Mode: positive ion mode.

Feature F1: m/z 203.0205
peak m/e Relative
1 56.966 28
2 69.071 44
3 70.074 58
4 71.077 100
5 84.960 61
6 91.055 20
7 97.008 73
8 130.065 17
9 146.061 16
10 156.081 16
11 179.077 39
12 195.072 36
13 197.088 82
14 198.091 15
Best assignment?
No confident formula. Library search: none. RT 6.4 min. CE 55.

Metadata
Organism: Bacteroides thetaiotaomicron
Instrument: Thermo Q-Exactive HF
Strain: ATCC 29148
Method: Fmoc-derivatization-LC-HRMS
Material: microbial cells
Treatment: 13C-labelled inulin tracer
Time: 24 h
Dataset: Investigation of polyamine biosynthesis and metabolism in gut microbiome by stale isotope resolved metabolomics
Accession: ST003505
